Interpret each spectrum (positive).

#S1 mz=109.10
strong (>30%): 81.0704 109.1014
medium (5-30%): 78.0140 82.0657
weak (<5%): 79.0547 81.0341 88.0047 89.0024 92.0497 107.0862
By mass alone: 107.0862 C8H11+, 81.0704 C6H9+, 79.0547 C6H7+. Retention time: 11.8 min.

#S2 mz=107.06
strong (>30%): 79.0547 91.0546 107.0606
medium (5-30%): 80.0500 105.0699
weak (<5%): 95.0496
By mass alone: 80.0500 C5H6N+, 79.0547 C6H7+. Retention time: 10.9 min.

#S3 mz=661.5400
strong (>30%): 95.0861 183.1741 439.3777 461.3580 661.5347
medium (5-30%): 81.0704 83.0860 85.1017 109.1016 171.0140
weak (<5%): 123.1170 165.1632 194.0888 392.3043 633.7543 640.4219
By mass alone: 109.1016 C8H13+, 95.0861 C7H11+, 85.1017 C6H13+, 83.0860 C6H11+, 81.0704 C6H9+. Retention time: 9.6 min.

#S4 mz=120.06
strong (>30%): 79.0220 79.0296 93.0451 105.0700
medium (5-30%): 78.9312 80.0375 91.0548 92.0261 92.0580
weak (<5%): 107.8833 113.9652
Not annotated. Retention time: 10.5 min.

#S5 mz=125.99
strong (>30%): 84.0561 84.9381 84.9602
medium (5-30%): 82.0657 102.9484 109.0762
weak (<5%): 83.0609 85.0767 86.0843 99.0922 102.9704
Unassigned. Retention time: 12.0 min.

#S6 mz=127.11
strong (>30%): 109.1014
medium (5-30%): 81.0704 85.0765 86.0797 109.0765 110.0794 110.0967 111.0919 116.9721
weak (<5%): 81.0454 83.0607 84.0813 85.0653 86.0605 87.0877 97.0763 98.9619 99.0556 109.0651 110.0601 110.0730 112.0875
By mass alone: 111.0919 C6H11N2+, 109.1014 C8H13+, 85.0765 C4H9N2+, 81.0704 C6H9+. Retention time: 10.2 min.

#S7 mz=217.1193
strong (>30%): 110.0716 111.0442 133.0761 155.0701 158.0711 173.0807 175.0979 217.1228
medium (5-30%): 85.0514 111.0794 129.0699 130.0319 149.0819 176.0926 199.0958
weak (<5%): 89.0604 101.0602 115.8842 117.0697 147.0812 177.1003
By mass alone: 158.0711 C9H8N3+, 111.0442 C6H7O2+. Retention time: 9.7 min.

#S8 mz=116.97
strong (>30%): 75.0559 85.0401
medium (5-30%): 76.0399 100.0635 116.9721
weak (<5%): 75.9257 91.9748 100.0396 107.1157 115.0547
Unknown. Retention time: 10.0 min.

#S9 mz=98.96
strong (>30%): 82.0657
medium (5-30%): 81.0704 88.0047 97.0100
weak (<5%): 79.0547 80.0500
No annotation. Retention time: 10.2 min.

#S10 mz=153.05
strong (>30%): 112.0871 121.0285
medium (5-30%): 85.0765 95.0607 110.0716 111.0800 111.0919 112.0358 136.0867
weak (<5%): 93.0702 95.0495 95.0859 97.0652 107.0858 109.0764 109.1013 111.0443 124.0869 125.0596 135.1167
By mass alone: 95.0607 C5H7N2+. Retention time: 10.8 min.

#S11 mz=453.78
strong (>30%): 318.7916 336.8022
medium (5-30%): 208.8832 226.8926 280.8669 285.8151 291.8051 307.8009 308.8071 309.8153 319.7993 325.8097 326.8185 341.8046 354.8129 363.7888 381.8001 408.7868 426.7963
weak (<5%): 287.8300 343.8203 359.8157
Likely inorganic or metal-containing ion. Estimated probability 0.80. Retention time: 10.8 min.

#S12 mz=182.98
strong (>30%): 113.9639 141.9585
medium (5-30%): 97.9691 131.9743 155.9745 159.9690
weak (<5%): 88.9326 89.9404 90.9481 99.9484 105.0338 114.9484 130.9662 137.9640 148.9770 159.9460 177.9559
Likely inorganic or metal-containing ion. Estimated probability 0.80. Retention time: 12.0 min.

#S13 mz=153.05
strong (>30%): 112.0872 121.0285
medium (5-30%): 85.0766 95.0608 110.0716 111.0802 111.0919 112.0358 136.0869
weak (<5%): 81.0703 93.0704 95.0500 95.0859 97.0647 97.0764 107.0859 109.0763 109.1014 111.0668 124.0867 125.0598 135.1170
By mass alone: 95.0608 C5H7N2+. Retention time: 10.0 min.

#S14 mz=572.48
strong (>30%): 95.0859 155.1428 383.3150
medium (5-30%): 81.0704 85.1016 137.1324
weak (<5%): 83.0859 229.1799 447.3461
By mass alone: 137.1324 C10H17+, 95.0859 C7H11+, 85.1016 C6H13+, 81.0704 C6H9+. Retention time: 10.7 min.

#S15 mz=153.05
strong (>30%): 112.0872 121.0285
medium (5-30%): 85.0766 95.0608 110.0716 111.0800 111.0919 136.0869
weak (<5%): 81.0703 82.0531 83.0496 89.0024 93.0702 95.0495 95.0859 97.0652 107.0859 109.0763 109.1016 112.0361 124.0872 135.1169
By mass alone: 95.0608 C5H7N2+. Retention time: 11.7 min.

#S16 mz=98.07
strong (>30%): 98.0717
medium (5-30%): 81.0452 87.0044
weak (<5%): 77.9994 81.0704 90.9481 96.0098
By mass alone: 81.0452 C4H5N2+. Retention time: 11.8 min.

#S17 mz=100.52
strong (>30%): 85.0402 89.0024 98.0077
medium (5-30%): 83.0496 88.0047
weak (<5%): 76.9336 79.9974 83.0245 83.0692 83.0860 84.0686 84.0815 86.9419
Unknown. Retention time: 11.7 min.

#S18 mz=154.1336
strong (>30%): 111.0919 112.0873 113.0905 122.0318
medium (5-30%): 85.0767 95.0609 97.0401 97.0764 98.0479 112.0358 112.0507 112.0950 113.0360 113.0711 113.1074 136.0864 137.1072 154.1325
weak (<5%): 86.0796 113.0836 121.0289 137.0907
By mass alone: 137.1072 C8H13N2+, 113.1074 C6H13N2+, 111.0919 C6H11N2+, 97.0764 C5H9N2+, 95.0609 C5H7N2+, 85.0767 C4H9N2+. Retention time: 9.7 min.

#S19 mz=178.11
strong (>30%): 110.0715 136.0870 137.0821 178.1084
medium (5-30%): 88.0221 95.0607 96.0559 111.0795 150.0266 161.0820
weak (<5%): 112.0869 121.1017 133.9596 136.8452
By mass alone: 137.0821 C6H9N4+, 136.0870 C7H10N3+, 95.0607 C5H7N2+. Retention time: 10.2 min.

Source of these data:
Instrument: Q Exactive
This injection: material: mixture of 137 standard compounds; run type: standard; method: Q Exactive; dose: 10 uM
Data set: 137 Standarts QE No Background
